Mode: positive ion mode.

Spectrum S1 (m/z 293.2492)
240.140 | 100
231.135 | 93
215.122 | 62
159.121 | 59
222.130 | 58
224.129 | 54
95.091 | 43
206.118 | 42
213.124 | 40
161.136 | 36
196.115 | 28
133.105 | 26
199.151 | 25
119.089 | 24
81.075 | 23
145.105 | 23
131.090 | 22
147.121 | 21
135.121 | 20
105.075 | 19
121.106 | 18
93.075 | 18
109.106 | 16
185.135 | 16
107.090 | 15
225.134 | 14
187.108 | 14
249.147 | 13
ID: Ion formula probably C19H33O2+. This scan alone may not settle the call. Some main peaks are unassigned, so the spectrum may be mixed. RT 5.9 min.

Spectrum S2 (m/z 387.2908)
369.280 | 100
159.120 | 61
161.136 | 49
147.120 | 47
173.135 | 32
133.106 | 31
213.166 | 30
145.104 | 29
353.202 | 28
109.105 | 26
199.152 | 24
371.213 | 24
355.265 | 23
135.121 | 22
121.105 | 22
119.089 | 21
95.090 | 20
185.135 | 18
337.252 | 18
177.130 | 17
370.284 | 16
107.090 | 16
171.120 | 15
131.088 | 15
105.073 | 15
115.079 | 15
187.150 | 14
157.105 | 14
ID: Ion formula C25H39O3+; adduct and structure open. This scan alone may not settle the call. Some main peaks are unassigned, so the spectrum may be mixed. RT 5.7 min.

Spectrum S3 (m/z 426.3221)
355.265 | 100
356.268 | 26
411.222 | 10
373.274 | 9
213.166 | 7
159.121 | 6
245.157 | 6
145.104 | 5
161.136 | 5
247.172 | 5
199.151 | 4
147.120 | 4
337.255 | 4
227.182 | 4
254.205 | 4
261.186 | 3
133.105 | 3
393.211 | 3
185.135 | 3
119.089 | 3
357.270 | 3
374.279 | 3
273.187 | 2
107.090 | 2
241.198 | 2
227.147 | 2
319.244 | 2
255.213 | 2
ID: Likely cholic acid, CC(CCC(=O)O)C1CCC2C3C(O)CC4CC(O)CCC4(C)C3CC(O)C12C or a close isomer (C24H40O5, [M+NH4]+). Class: Steroids and steroid derivatives. This scan alone may not settle the call. Estimated probability 0.72. RT 5.5 min.
Annotated peaks: m/z 199.151 C15H19+; m/z 213.166 C16H21+; m/z 337.255 C24H33O+ loss of H11NO4; m/z 355.265 C24H35O2+ loss of H9NO3
Candidates for C24H40O5 [M+NH4]+, with the chance of each: cholic acid, CC(CCC(=O)O)C1CCC2C3C(O)CC4CC(O)CCC4(C)C3CC(O)C12C, p=0.10; 1,3,12-Trihydroxycholan-24-oic acid, CC(CCC(=O)O)C1CCC2C3CCC4CC(O)CC(O)C4(C)C3CC(O)C12C, p=0.05; CC(CCC(=O)O)C1CC(O)C2C3CCC4CC(O)CCC4(C)C3C(O)CC12C, p=0.03; not listed, p=0.82

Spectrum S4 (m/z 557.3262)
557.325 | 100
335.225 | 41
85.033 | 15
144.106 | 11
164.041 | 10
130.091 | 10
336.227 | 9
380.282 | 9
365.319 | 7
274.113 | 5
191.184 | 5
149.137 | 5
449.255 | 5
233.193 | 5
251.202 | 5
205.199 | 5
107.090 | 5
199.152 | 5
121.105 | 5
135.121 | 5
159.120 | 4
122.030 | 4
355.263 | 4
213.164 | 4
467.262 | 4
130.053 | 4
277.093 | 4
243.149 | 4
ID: Unknown. RT 5.7 min.

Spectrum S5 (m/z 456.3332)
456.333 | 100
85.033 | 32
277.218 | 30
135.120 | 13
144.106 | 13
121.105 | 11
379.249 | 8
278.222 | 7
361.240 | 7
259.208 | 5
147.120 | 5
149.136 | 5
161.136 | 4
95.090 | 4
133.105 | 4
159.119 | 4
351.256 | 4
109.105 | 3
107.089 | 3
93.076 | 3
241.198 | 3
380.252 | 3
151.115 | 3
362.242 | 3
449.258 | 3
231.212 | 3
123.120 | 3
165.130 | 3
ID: Ion formula probably C25H46NO6+. RT 5.6 min.

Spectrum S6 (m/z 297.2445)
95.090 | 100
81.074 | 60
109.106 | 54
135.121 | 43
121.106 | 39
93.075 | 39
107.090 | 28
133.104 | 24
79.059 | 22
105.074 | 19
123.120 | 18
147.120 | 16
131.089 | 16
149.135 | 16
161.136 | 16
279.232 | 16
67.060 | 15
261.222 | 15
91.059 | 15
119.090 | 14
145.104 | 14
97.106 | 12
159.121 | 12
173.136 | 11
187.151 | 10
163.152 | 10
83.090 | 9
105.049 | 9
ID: Ion formula C18H33O3+; adduct and structure open. This scan alone may not settle the call. Some main peaks are unassigned, so the spectrum may be mixed. RT 5.7 min.

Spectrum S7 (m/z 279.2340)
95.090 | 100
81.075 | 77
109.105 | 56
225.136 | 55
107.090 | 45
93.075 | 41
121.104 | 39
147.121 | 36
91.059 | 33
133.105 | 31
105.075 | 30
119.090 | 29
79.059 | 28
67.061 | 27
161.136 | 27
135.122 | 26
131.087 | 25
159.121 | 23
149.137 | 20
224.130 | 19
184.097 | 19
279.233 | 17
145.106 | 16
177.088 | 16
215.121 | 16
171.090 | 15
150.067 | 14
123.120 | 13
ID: Ion formula probably C18H31O2+. This ion alone may not settle the call. Some main peaks are unassigned, so the spectrum may be mixed. RT 5.8 min.

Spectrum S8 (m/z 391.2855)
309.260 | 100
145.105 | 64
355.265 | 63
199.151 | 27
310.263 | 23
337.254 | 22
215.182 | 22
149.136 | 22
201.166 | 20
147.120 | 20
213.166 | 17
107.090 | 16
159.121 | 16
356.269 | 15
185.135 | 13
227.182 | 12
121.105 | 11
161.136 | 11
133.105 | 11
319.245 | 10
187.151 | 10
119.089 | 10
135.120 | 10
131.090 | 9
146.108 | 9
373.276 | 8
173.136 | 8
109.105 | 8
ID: C24H39O4+; most likely C24H38O4 as [M+H]+. No structure assigned. This scan alone may not settle the call. Estimated probability 0.87. RT 5.8 min.
Annotated peaks: m/z 185.135 C14H17+; m/z 187.151 C14H19+; m/z 199.151 C15H19+; m/z 201.166 C15H21+; m/z 213.166 C16H21+; m/z 215.182 C16H23+; m/z 227.182 C17H23+; m/z 309.260 C23H33+ loss of CH6O4; m/z 319.245 C24H31+ loss of H8O4; m/z 355.265 C24H35O2+ loss of 2 H2O; m/z 373.276 C24H37O3+ loss of H2O

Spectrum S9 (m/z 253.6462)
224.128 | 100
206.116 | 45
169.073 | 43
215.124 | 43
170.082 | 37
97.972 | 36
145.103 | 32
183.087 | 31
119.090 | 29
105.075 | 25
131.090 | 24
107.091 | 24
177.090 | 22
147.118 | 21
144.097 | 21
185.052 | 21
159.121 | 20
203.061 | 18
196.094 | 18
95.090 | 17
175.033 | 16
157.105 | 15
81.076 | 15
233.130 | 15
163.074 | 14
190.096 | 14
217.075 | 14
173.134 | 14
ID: Not annotated. RT 5.4 min.

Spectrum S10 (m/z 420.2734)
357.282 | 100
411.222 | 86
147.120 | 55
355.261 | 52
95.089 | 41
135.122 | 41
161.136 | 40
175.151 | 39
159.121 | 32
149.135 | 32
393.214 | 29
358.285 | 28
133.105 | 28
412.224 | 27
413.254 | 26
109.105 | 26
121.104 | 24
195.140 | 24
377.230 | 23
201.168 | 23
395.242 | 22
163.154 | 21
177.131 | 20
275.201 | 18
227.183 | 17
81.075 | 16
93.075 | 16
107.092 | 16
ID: No confident match or formula. RT 5.5 min.

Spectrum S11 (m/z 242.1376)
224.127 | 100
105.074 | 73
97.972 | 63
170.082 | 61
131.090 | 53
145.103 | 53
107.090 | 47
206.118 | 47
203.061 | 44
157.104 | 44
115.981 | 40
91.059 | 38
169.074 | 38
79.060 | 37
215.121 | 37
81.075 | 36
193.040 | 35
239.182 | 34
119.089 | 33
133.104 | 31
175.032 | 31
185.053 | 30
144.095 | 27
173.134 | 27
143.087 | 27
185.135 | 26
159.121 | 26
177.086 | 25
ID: Ion formula probably C12H20NO4+. This scan alone may not settle the call. Some main peaks are unassigned, so the spectrum may be mixed. RT 5.4 min.

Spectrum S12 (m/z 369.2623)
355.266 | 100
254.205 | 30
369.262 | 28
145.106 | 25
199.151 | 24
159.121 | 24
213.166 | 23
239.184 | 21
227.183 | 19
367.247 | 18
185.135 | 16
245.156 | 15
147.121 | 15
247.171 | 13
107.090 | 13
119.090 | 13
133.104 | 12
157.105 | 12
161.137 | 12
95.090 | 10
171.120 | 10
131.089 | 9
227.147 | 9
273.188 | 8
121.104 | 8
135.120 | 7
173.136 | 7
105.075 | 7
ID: Ion formula probably C21H37O5+. This ion alone may not settle the call. Some main peaks are unassigned, so the spectrum may be mixed. RT 5.5 min.

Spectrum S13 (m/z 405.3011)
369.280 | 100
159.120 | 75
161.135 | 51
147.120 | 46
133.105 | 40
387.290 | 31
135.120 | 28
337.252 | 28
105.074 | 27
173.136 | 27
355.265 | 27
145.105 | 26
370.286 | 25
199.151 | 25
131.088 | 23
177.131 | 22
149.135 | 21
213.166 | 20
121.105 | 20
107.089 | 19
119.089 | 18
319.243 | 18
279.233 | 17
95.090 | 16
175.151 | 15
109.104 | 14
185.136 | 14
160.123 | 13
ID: Ion formula probably C25H41O4+. This ion alone may not settle the call. Some main peaks are unassigned, so the spectrum may be mixed. RT 6.0 min.

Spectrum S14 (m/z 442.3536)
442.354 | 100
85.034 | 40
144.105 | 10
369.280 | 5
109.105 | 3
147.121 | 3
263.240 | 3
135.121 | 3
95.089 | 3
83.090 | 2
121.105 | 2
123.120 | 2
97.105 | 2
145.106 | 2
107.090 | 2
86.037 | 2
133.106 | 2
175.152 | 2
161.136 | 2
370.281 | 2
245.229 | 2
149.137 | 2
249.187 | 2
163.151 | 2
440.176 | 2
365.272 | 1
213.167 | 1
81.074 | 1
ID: Ion formula probably C25H48NO5+. RT 5.7 min.

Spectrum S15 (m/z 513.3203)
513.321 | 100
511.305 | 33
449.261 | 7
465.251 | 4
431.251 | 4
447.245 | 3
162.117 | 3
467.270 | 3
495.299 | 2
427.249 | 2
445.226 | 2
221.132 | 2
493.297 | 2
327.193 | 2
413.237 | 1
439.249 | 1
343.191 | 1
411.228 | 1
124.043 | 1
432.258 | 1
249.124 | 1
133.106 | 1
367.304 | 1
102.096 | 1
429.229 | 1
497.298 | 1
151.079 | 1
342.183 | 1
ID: Ion formula probably C29H46NaO6+. This scan alone may not settle the call. RT 5.9 min.

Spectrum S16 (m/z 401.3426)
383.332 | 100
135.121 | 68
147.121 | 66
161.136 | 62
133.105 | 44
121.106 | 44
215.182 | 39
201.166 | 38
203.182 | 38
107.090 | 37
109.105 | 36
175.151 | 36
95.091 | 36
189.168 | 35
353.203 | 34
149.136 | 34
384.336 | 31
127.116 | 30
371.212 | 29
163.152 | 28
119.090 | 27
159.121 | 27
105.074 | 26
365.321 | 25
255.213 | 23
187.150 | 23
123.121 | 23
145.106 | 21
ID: Ion formula C27H45O2+; adduct and structure open. Some main peaks are unassigned, so the spectrum may be mixed. RT 5.9 min.

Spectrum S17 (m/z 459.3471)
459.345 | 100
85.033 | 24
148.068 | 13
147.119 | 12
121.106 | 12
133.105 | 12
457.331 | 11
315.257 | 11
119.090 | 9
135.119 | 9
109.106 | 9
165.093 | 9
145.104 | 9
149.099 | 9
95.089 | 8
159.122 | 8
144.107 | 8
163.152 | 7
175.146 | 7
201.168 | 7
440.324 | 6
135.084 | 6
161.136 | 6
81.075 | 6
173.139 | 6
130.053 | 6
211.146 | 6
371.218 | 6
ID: No annotation. RT 5.9 min.

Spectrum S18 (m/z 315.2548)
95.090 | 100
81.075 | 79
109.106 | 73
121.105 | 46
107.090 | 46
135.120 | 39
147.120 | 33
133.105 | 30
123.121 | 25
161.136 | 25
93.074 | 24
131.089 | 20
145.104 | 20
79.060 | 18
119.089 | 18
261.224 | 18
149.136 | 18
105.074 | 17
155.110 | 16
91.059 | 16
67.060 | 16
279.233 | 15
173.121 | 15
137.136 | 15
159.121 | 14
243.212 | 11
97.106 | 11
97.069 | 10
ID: C18H35O4+; most likely C18H34O4 as [M+H]+. No structure assigned. Some main peaks are unassigned, so the spectrum may be mixed. RT 5.8 min.

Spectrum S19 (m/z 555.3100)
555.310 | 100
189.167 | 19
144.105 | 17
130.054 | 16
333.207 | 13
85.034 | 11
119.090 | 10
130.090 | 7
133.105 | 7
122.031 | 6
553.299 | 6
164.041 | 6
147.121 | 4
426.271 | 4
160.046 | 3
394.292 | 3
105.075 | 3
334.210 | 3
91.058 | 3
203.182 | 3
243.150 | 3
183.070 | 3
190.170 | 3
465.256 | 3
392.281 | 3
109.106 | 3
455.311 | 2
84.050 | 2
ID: Neutral losses: C5H7NO3 to 426.271. RT 5.3 min.

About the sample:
Organism: Mus musculus
Instrument: impact
Study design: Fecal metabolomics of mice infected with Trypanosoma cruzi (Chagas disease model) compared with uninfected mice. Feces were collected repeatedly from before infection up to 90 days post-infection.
Sample: time: day 3 post-infection; material: feces; latitude and longitude as deposited: 32.84 N, 117.26 W; extract: 50% methanol; infection phase: post; health: healthy; method: LC-MS C18 positive ESI, maXis Impact; treatment: uninfected control
